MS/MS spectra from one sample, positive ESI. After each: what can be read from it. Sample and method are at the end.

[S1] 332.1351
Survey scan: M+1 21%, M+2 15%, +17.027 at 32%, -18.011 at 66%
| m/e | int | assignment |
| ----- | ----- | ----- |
| 67.054 | 0.091 | C5H7+ |
| 68.050 | 0.099 | C4H6N+ |
| 69.034 | 0.068 | C4H5O+ |
| 70.065 | 0.624 | C4H8N+ |
| 72.081 | 0.073 | C4H10N+ |
| 80.050 | 0.164 | C5H6N+ |
| 81.034 | 0.082 | C5H5O+ |
| 82.065 | 0.106 | C5H8N+ |
| 84.045 | 0.128 | C4H6NO+ |
| 84.081 | 1.000 | C5H10N+ |
| 95.060 | 0.066 |  |
| 96.044 | 0.069 | C5H6NO+ |
| 108.045 | 0.071 | C6H6NO+ |
| 109.052 | 0.148 | C6H7NO+• |
| 110.060 | 0.102 | C6H8NO+ |
| 110.071 | 0.075 |  |
| 116.071 | 0.233 | C5H10NO2+ |
| 122.060 | 0.158 | C7H8NO+ |
| 129.102 | 0.103 |  |
| 130.087 | 0.130 | C6H12NO2+ |
| 136.062 | 0.122 |  |
| 158.118 | 0.070 | C8H16NO2+ |
| 167.035 | 0.066 | C8H7O4+ |
| 170.082 | 0.153 | C8H12NO3+ |
| 200.092 | 0.533 | C9H14NO4+ |
| 314.123 | 0.172 | C14H20NO7+ |
| 315.160 | 0.075 |  |
| 332.133 | 0.939 | precursor |
Call: Tentative composition C14H22NO8+. The call may need more than this one scan. Elutes at 13.9 min. Collision energy 53.

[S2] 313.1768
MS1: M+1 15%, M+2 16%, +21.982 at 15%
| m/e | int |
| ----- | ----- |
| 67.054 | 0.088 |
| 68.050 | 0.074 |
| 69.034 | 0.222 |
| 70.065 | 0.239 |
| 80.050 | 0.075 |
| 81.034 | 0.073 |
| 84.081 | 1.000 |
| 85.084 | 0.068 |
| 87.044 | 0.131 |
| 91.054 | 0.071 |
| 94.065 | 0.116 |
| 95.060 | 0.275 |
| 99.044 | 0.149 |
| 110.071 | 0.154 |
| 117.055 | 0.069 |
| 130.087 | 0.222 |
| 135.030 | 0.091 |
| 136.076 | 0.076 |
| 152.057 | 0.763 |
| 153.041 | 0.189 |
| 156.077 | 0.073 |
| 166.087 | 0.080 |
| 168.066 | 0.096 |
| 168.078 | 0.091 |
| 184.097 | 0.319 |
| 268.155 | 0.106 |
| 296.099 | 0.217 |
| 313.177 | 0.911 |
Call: Neutral losses: CH3NO to 268.155. Low-mass fragments fit 168.066 C8H10NO3+, 166.087 C9H12NO2+, 136.076 C8H10NO+, 135.030 C5H3N4O+, 130.087 C6H12NO2+, 117.055 C5H9O3+, 110.071 C5H8N3+, 99.044 C5H7O2+, 95.060 C5H7N2+, 94.065 C6H8N+, 91.054 C7H7+, 87.044 C4H7O2+, 84.081 C5H10N+, 81.034 C5H5O+, 80.050 C5H6N+, 70.065 C4H8N+, 69.034 C4H5O+, 68.050 C4H6N+, 67.054 C5H7+. Commonly read as 110.071 (histidine immonium), 84.081 (lysine or pipecolate immonium), 70.065 (proline immonium), though other structures fit. No formula scored well. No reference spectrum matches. Elutes at 13.9 min. Collision energy 53.

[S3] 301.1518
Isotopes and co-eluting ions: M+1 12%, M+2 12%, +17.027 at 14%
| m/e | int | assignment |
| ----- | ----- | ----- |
| 68.050 | 0.059 | C4H6N+ |
| 70.065 | 1.000 | C4H8N+ |
| 71.069 | 0.044 |  |
| 80.050 | 0.041 | C5H6N+ |
| 84.081 | 0.198 | C5H10N+ |
| 95.061 | 0.050 | C5H7N2+ |
| 97.029 | 0.053 | C5H5O2+ |
| 110.071 | 0.050 | C5H8N3+ |
| 116.071 | 0.292 | C5H10NO2+ |
| 124.051 | 0.047 | C5H6N3O+ |
| 168.077 | 0.070 | C7H10N3O2+ |
| 186.088 | 0.538 | C7H12N3O3+ |
| 187.091 | 0.044 |  |
| 238.119 | 0.050 | C11H16N3O3+ |
| 255.170 | 0.067 |  |
| 256.130 | 0.091 | C11H18N3O4+ |
| 283.140 | 0.045 | C12H19N4O4+ |
| 301.151 | 0.711 | precursor |
Call: C12H21N4O5+; most likely C12H20N4O5 as [M+H]+. No structure assigned. Elutes at 13.9 min. Collision energy 53.
Ranked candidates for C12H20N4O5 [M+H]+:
- NC(CCCN=C1NC(=O)C(CC=C(O)CO)N1)C(=O)O (in silico) (0.11)
- not listed (0.89)

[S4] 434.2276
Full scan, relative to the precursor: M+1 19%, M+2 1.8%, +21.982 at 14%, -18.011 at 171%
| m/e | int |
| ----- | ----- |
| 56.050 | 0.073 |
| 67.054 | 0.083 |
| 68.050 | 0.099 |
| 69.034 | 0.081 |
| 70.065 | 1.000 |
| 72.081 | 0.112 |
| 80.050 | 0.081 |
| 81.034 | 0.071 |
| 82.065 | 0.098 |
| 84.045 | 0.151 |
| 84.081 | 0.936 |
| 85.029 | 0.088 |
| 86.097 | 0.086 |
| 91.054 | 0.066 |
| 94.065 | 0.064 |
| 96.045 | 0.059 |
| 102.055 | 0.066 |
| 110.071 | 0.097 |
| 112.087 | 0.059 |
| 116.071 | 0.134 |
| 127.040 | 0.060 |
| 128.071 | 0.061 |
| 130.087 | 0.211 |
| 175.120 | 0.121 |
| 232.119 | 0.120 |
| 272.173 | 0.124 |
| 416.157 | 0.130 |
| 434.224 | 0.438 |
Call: Low-mass fragments fit 130.087 C6H12NO2+, 128.071 C6H10NO2+, 127.040 C6H7O3+, 116.071 C5H10NO2+, 112.087 C5H10N3+, 110.071 C5H8N3+, 102.055 C4H8NO2+, 96.045 C5H6NO+, 94.065 C6H8N+, 91.054 C7H7+, 86.097 C5H12N+, 85.029 C4H5O2+, 84.081 C5H10N+, 84.045 C4H6NO+, 82.065 C5H8N+, 81.034 C5H5O+, 80.050 C5H6N+, 72.081 C4H10N+, 70.065 C4H8N+, 69.034 C4H5O+, 68.050 C4H6N+, 67.054 C5H7+, 56.050 C3H6N+. Commonly read as 84.081 (lysine or pipecolate immonium), 84.045 (glutamate or glutamine fragment), 70.065 (proline immonium), though other structures fit. No formula scored well. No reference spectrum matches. Elutes at 13.9 min. Collision energy 53.

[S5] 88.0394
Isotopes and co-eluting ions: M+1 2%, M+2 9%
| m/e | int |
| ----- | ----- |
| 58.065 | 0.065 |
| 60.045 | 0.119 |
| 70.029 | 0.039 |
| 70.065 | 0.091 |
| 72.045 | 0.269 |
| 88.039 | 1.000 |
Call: Tentative composition C3H6NO2+. Possibly formed in the source. Elutes at 14.0 min. Collision energy 53.

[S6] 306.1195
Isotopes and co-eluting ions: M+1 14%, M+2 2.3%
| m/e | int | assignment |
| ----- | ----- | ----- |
| 65.039 | 0.068 | C5H5+ |
| 67.054 | 0.068 | C5H7+ |
| 68.050 | 0.041 | C4H6N+ |
| 70.065 | 0.085 | C4H8N+ |
| 84.081 | 1.000 | C5H10N+ |
| 108.081 | 0.078 | C7H10N+ |
| 130.087 | 0.288 | C6H12NO2+ |
| 136.076 | 0.070 | C8H10NO+ |
| 162.055 | 0.047 | C9H8NO2+ |
| 164.071 | 0.088 | C9H10NO2+ |
| 172.097 | 0.091 | C8H14NO3+ |
| 186.077 | 0.144 | C8H12NO4+ |
| 192.066 | 0.101 | C10H10NO3+ |
| 206.082 | 0.065 | C11H12NO3+ |
| 210.077 | 0.066 | C10H12NO4+ |
| 228.087 | 0.073 | C10H14NO5+ |
| 234.077 | 0.066 | C12H12NO4+ |
| 235.129 | 0.113 |  |
| 252.087 | 0.083 | C12H14NO5+ |
| 261.144 | 0.102 |  |
| 269.113 | 0.041 |  |
| 270.097 | 0.090 | C12H16NO6+ |
| 287.124 | 0.083 |  |
| 288.107 | 0.157 |  |
| 289.140 | 0.220 |  |
| 306.118 | 0.555 | precursor |
Call: C12H20NO8+; most likely C12H19NO8 as [M+H]+. No structure assigned. Elutes at 14.0 min. Collision energy 53.

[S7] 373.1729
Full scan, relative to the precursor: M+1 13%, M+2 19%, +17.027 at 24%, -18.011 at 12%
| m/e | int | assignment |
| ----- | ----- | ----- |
| 67.054 | 0.049 | C5H7+ |
| 68.050 | 0.050 | C4H6N+ |
| 70.065 | 0.765 | C4H8N+ |
| 72.081 | 0.044 | C4H10N+ |
| 80.050 | 0.047 | C5H6N+ |
| 81.034 | 0.045 | C5H5O+ |
| 82.065 | 0.048 | C5H8N+ |
| 84.045 | 0.115 | C4H6NO+ |
| 84.081 | 0.434 | C5H10N+ |
| 95.061 | 0.048 | C5H7N2+ |
| 100.112 | 0.104 | C6H14N+ |
| 110.071 | 0.068 | C5H8N3+ |
| 111.044 | 0.051 | C6H7O2+ |
| 114.066 | 0.104 | C4H8N3O+ |
| 116.071 | 0.135 | C5H10NO2+ |
| 128.071 | 0.071 | C6H10NO2+ |
| 130.087 | 0.090 | C6H12NO2+ |
| 182.154 | 0.137 | C11H20NO+ |
| 210.149 | 0.261 | C12H20NO2+ |
| 228.160 | 0.086 | C12H22NO3+ |
| 240.099 | 0.097 | C10H14N3O4+ |
| 258.109 | 0.561 | C10H16N3O5+ |
| 259.112 | 0.068 |  |
| 328.150 | 0.079 | C14H22N3O6+ |
| 337.213 | 0.148 |  |
| 355.158 | 0.053 |  |
| 355.224 | 0.152 |  |
| 373.172 | 1.000 | precursor |
Call: Tentative composition C15H25N4O7+. The call may need more than this one scan. Elutes at 14.0 min. Collision energy 53.
Ranked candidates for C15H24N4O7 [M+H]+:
- PyroGlu-Asp-Lys, NCCCCC(NC(=O)C(CC(=O)O)NC(=O)C1CCC(=O)N1)C(=O)O (0.12)
- not listed (0.88)

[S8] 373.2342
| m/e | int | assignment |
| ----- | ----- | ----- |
| 67.055 | 0.062 | C5H7+ |
| 68.050 | 0.076 | C4H6N+ |
| 70.065 | 1.000 | C4H8N+ |
| 72.081 | 0.059 | C4H10N+ |
| 80.050 | 0.059 | C5H6N+ |
| 81.034 | 0.063 | C5H5O+ |
| 83.060 | 0.059 | C4H7N2+ |
| 84.045 | 0.138 | C4H6NO+ |
| 84.081 | 0.533 | C5H10N+ |
| 97.029 | 0.059 | C5H5O2+ |
| 100.112 | 0.121 | C6H14N+ |
| 110.071 | 0.099 |  |
| 114.066 | 0.120 |  |
| 116.071 | 0.194 | C5H10NO2+ |
| 128.071 | 0.105 | C6H10NO2+ |
| 130.087 | 0.129 | C6H12NO2+ |
| 147.076 | 0.057 | C5H11N2O3+ |
| 182.154 | 0.193 | C11H20NO+ |
| 210.149 | 0.344 | C12H20NO2+ |
| 228.160 | 0.095 | C12H22NO3+ |
| 240.098 | 0.117 |  |
| 258.109 | 0.736 |  |
| 259.112 | 0.095 |  |
| 328.150 | 0.089 |  |
| 337.213 | 0.178 | C18H29N2O4+ |
| 355.161 | 0.063 |  |
| 355.224 | 0.173 | C18H31N2O5+ |
| 356.134 | 0.073 |  |
Call: C18H33N2O6+; most likely C18H32N2O6 as [M+H]+. No structure assigned. The spectrum may be mixed. Elutes at 14.0 min. Collision energy 53.
Ranked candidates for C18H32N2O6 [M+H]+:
- O=C(O)CCCCC(=O)NCCCCCCNC(=O)CCCCC(=O)O (0.25)
- not listed (0.75)

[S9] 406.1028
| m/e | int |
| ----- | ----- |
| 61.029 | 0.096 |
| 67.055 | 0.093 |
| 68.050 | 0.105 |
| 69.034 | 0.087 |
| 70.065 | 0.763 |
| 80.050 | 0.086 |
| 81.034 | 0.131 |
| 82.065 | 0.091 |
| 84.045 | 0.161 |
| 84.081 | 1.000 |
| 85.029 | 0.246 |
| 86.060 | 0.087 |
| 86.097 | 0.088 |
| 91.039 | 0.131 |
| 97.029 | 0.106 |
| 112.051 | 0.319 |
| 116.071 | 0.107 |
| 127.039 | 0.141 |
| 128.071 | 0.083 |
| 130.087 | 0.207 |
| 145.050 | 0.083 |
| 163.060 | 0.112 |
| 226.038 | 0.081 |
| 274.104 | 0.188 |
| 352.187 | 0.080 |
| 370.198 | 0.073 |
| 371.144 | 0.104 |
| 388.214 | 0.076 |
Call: Low-mass fragments fit 163.060 C6H11O5+, 145.050 C6H9O4+, 130.087 C6H12NO2+, 128.071 C6H10NO2+, 127.039 C6H7O3+, 116.071 C5H10NO2+, 112.051 C4H6N3O+, 97.029 C5H5O2+, 91.039 C3H7O3+, 86.097 C5H12N+, 86.060 C4H8NO+, 85.029 C4H5O2+, 84.081 C5H10N+, 84.045 C4H6NO+, 82.065 C5H8N+, 81.034 C5H5O+, 80.050 C5H6N+, 70.065 C4H8N+, 69.034 C4H5O+, 68.050 C4H6N+, 67.055 C5H7+, 61.029 C2H5O2+. Commonly read as 84.081 (lysine or pipecolate immonium), 84.045 (glutamate or glutamine fragment), 70.065 (proline immonium), though other structures fit. Formula candidates: C13H20N5O8S+ (score 0.11, explains 96%). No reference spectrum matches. The spectrum may be mixed. Elutes at 14.0 min. Collision energy 53.

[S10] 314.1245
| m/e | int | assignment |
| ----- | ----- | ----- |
| 56.050 | 0.071 | C3H6N+ |
| 67.054 | 0.111 | C5H7+ |
| 68.050 | 0.102 | C4H6N+ |
| 69.034 | 0.151 | C4H5O+ |
| 70.065 | 0.535 | C4H8N+ |
| 80.050 | 0.109 | C5H6N+ |
| 82.065 | 0.074 | C5H8N+ |
| 83.060 | 0.114 |  |
| 84.081 | 1.000 | C5H10N+ |
| 87.044 | 0.252 | C4H7O2+ |
| 94.065 | 0.139 | C6H8N+ |
| 95.061 | 0.211 |  |
| 99.044 | 0.098 | C5H7O2+ |
| 110.071 | 0.256 |  |
| 116.071 | 0.097 | C5H10NO2+ |
| 122.060 | 0.074 | C7H8NO+ |
| 130.087 | 0.158 | C6H12NO2+ |
| 152.057 | 0.513 |  |
| 153.041 | 0.131 |  |
| 156.077 | 0.175 |  |
| 166.086 | 0.082 | C9H12NO2+ |
| 168.066 | 0.139 | C8H10NO3+ |
| 184.097 | 0.200 | C9H14NO3+ |
| 210.077 | 0.087 | C10H12NO4+ |
| 212.095 | 0.113 |  |
| 228.087 | 0.114 | C10H14NO5+ |
| 296.099 | 0.126 |  |
| 314.124 | 0.975 | precursor |
Call: Tentative composition C14H20NO7+. The call may need more than this one scan. The spectrum may be mixed. Elutes at 14.0 min. Collision energy 53.
Ranked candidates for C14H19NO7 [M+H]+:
- Tyramine glucuronide, NCCc1ccc(OC2OC(C(=O)O)C(O)C(O)C2O)cc1 (0.18)
- not listed (0.82)

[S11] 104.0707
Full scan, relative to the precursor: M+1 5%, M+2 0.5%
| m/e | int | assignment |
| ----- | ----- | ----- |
| 57.034 | 0.321 | C3H5O+ |
| 58.065 | 0.094 | C3H8N+ |
| 75.044 | 0.062 | C3H7O2+ |
| 86.060 | 1.000 | C4H8NO+ |
| 87.044 | 0.046 | C4H7O2+ |
| 87.064 | 0.043 |  |
| 104.071 | 0.934 | precursor |
Call: [M+H]+ of C4H9NO2, probably 3-aminoisobutanoic acid, CC(CN)C(=O)O. Elutes at 14.1 min. Collision energy 53.
Ranked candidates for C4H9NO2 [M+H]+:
- 3-aminoisobutanoic acid, CC(CN)C(=O)O (0.79)
- not listed (0.21)

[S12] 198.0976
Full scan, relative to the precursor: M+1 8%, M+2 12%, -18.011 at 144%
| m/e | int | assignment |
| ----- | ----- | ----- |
| 61.029 | 0.107 | C2H5O2+ |
| 69.034 | 0.277 | C4H5O+ |
| 70.065 | 0.470 | C4H8N+ |
| 73.029 | 0.127 | C3H5O2+ |
| 80.050 | 0.210 | C5H6N+ |
| 81.045 | 0.122 |  |
| 84.081 | 0.281 | C5H10N+ |
| 85.029 | 1.000 | C4H5O2+ |
| 87.044 | 0.234 | C4H7O2+ |
| 91.039 | 0.150 | C3H7O3+ |
| 93.045 | 0.119 |  |
| 95.061 | 0.123 |  |
| 96.044 | 0.103 | C5H6NO+ |
| 97.029 | 0.133 | C5H5O2+ |
| 108.044 | 0.107 | C6H6NO+ |
| 109.076 | 0.143 |  |
| 112.040 | 0.290 | C5H6NO2+ |
| 124.086 | 0.130 |  |
| 126.055 | 0.278 | C6H8NO2+ |
| 127.039 | 0.379 | C6H7O3+ |
| 134.071 | 0.224 |  |
| 145.050 | 0.535 | C6H9O4+ |
| 152.038 | 0.652 |  |
| 152.071 | 0.152 |  |
| 153.066 | 0.929 |  |
| 163.060 | 0.771 | C6H11O5+ |
| 170.093 | 0.255 |  |
| 180.064 | 0.124 |  |
Call: Tentative composition C6H16NO6+. Elutes at 14.1 min. Collision energy 53.

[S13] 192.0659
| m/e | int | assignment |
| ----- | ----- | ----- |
| 61.040 | 0.038 |  |
| 62.060 | 0.050 |  |
| 69.034 | 0.046 | C4H5O+ |
| 70.065 | 0.039 |  |
| 80.050 | 0.046 | C5H6N+ |
| 84.045 | 0.124 | C4H6NO+ |
| 85.048 | 0.065 |  |
| 87.044 | 0.111 | C4H7O2+ |
| 91.054 | 0.075 | C7H7+ |
| 97.029 | 0.028 | C5H5O2+ |
| 105.070 | 0.040 | C8H9+ |
| 106.050 | 0.032 |  |
| 111.044 | 0.030 | C6H7O2+ |
| 116.071 | 0.055 |  |
| 117.057 | 0.081 | C8H7N+• |
| 118.065 | 0.120 | C8H8N+ |
| 120.081 | 0.042 | C8H10N+ |
| 128.071 | 0.138 |  |
| 130.050 | 0.081 |  |
| 130.065 | 0.054 | C9H8N+ |
| 131.054 | 0.118 |  |
| 133.065 | 0.048 | C9H9O+ |
| 146.060 | 0.499 | C9H8NO+ |
| 146.081 | 0.051 |  |
| 147.068 | 0.112 | C9H9NO+• |
| 148.076 | 0.187 | C9H10NO+ |
| 174.076 | 0.043 |  |
| 192.066 | 1.000 | precursor |
Call: C10H10NO3+; most likely C10H9NO3 as [M+H]+. No structure assigned. The spectrum may be mixed. Elutes at 14.1 min. Collision energy 53.
Ranked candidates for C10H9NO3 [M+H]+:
- 5-hydroxyindole-3-acetic acid, O=C(O)Cc1c[nH]c2ccc(O)cc12 (0.22)
- 1-hydroxy-4H-quinolizine-3-carboxylic acid, O=C(O)C1=CC(O)=C2C=CC=CN2C1 (0.03)
- not listed (0.75)

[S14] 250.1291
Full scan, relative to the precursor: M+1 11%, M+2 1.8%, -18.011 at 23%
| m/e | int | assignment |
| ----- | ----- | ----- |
| 69.034 | 0.061 | C4H5O+ |
| 70.065 | 0.131 | C4H8N+ |
| 81.034 | 0.220 | C5H5O+ |
| 84.045 | 0.041 | C4H6NO+ |
| 84.081 | 0.156 | C5H10N+ |
| 86.060 | 0.051 | C4H8NO+ |
| 87.044 | 0.112 | C4H7O2+ |
| 98.060 | 0.230 | C5H8NO+ |
| 116.071 | 0.059 | C5H10NO2+ |
| 166.087 | 0.042 | C9H12NO2+ |
| 184.097 | 0.048 | C9H14NO3+ |
| 185.129 | 0.052 |  |
| 196.098 | 0.085 | C10H14NO3+ |
| 204.124 | 0.043 | C9H18NO4+ |
| 232.118 | 1.000 | C10H18NO5+ |
| 233.122 | 0.131 |  |
| 250.129 | 0.242 | precursor |
Call: Tentative composition C10H20NO6+. The call may need more than this one scan. Elutes at 14.1 min. Collision energy 53.
Ranked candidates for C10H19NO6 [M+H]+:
- O=C(O)CCCCNCC1(O)OCC(O)C1O (0.16)
- O=C(O)CCCCNCC(=O)C(O)C(O)CO (in silico) (0.05)
- not listed (0.79)

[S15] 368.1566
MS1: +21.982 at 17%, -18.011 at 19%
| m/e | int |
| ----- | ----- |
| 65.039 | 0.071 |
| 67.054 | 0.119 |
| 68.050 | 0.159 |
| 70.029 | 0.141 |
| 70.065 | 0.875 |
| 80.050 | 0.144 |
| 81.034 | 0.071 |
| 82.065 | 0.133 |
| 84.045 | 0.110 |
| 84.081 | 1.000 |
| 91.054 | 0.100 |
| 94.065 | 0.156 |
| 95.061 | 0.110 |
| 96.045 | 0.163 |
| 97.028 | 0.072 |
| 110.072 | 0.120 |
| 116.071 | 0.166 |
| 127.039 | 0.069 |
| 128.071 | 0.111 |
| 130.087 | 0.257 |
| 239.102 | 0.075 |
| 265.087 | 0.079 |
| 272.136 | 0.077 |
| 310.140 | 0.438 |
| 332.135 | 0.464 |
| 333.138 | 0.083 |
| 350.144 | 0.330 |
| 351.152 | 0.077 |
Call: Neutral losses: 2 H2O to 332.135. Formula candidates: C14H26NO10+ (score 0.81, explains 83%); C15H22N5O6+ (score 0.12, explains 91%). If C14H26NO10+: peaks explained: 350.144 C14H24NO9+, 332.135 C14H22NO8+, 130.087 C6H12NO2+, 128.071 C6H10NO2+, 127.039 C6H7O3+, 116.071 C5H10NO2+, 97.028 C5H5O2+, 96.045 C5H6NO+, 94.065 C6H8N+, 91.054 C7H7+, 84.081 C5H10N+, 84.045 C4H6NO+, 82.065 C5H8N+, 81.034 C5H5O+, 80.050 C5H6N+, 70.065 C4H8N+, 70.029 C3H4NO+, 68.050 C4H6N+, 67.054 C5H7+, 65.039 C5H5+. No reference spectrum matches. Elutes at 14.1 min. Collision energy 53.

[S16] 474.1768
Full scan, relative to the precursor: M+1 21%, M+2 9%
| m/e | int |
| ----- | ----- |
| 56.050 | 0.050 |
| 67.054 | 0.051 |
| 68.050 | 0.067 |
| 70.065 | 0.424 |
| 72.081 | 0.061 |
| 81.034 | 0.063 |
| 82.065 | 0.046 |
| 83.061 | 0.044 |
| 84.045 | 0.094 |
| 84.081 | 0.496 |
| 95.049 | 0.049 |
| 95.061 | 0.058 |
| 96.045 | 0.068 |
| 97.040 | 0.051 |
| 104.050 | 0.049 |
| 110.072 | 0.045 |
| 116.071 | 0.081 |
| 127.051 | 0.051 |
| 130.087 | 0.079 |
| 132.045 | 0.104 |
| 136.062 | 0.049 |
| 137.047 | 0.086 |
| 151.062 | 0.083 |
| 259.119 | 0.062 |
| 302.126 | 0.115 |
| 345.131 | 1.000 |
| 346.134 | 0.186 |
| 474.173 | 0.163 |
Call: Low-mass fragments fit 151.062 C6H7N4O+, 130.087 C6H12NO2+, 127.051 C5H7N2O2+, 116.071 C5H10NO2+, 97.040 C4H5N2O+, 96.045 C5H6NO+, 95.061 C5H7N2+, 84.081 C5H10N+, 84.045 C4H6NO+, 81.034 C5H5O+, 72.081 C4H10N+, 70.065 C4H8N+, 68.050 C4H6N+, 67.054 C5H7+. Commonly read as 84.081 (lysine or pipecolate immonium), 70.065 (proline immonium), though other structures fit. No formula scored well. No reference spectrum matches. Elutes at 14.1 min. Collision energy 53.

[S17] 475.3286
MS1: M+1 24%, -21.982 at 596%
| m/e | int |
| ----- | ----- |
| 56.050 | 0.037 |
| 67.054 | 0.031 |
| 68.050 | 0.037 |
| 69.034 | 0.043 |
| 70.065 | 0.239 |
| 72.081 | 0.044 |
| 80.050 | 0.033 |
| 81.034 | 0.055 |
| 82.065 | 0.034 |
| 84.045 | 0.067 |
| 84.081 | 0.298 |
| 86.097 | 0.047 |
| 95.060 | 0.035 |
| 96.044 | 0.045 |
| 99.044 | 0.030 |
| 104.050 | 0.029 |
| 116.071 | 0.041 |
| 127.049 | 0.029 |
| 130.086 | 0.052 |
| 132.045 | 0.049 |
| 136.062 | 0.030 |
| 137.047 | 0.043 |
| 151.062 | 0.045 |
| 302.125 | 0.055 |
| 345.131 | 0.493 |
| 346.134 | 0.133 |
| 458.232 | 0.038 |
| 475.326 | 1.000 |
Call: Low-mass fragments fit 151.062 C6H7N4O+, 136.062 C5H6N5+, 130.086 C6H12NO2+, 116.071 C5H10NO2+, 104.050 C7H6N+, 99.044 C5H7O2+, 96.044 C5H6NO+, 95.060 C5H7N2+, 86.097 C5H12N+, 84.081 C5H10N+, 84.045 C4H6NO+, 82.065 C5H8N+, 81.034 C5H5O+, 80.050 C5H6N+, 72.081 C4H10N+, 70.065 C4H8N+, 69.034 C4H5O+, 68.050 C4H6N+, 67.054 C5H7+, 56.050 C3H6N+. Commonly read as 84.081 (lysine or pipecolate immonium), 70.065 (proline immonium), though other structures fit. No formula scored well. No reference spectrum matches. Elutes at 14.1 min. Collision energy 53.

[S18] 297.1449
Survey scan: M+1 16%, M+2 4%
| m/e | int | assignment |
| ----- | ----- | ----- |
| 56.050 | 0.042 | C3H6N+ |
| 67.054 | 0.059 | C5H7+ |
| 70.065 | 0.076 | C4H8N+ |
| 84.081 | 1.000 | C5H10N+ |
| 85.084 | 0.055 |  |
| 100.076 | 0.043 | C5H10NO+ |
| 122.060 | 0.079 | C7H8NO+ |
| 130.087 | 0.316 | C6H12NO2+ |
| 168.066 | 0.260 | C8H10NO3+ |
| 253.155 | 0.086 | C13H21N2O3+ |
| 297.145 | 0.641 | precursor |
Call: Tentative composition C14H21N2O5+. Elutes at 14.2 min. Collision energy 53.

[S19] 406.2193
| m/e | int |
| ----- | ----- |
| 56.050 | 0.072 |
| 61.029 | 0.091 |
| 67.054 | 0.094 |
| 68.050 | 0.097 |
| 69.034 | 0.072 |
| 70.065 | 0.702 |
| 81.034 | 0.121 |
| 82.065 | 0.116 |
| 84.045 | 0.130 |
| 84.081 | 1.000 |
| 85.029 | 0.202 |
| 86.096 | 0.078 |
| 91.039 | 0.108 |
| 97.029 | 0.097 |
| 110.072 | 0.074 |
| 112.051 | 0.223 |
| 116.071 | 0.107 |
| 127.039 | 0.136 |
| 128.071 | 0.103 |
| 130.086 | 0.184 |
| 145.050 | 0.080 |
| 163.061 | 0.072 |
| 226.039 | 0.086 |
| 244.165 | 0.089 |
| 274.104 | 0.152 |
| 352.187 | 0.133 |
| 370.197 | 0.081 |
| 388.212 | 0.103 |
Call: Formula candidates: C17H32N3O8+ (score 0.82, explains 96%). Top candidate: [M+H]+ of C17H31N3O8. If C17H32N3O8+: fragment formulas: 370.197 C17H28N3O6+, 352.187 C17H26N3O5+, 274.104 C10H16N3O6+, 244.165 C11H22N3O3+, 163.061 C6H11O5+, 145.050 C6H9O4+, 130.086 C6H12NO2+, 128.071 C6H10NO2+, 127.039 C6H7O3+, 116.071 C5H10NO2+, 112.051 C4H6N3O+, 110.072 C5H8N3+, 97.029 C5H5O2+, 91.039 C3H7O3+, 86.096 C5H12N+, 85.029 C4H5O2+, 84.081 C5H10N+, 84.045 C4H6NO+, 82.065 C5H8N+, 81.034 C5H5O+, 70.065 C4H8N+, 69.034 C4H5O+, 68.050 C4H6N+, 67.054 C5H7+, 61.029 C2H5O2+, 56.050 C3H6N+. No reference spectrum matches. The spectrum may be mixed. Elutes at 14.2 min. Collision energy 53.

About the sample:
Species named by the depositors: Mus musculus
Mass spectrometer: Thermo Q Exactive Orbitrap
Study design: Germ-free NOD mice were colonized with stool microbiota from human trial participants who did or did not respond to short-chain fatty acid biotherapy. Stool metabolomes of the pups were compared between mice receiving responder and non-responder microbiota.
Sample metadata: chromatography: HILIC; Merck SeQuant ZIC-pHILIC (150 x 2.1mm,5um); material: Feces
Title: Human to mouse microbiota transfer model demonstrates disease-modifying effects of the short-chain fatty acid biotherapy modified microbiota
Repository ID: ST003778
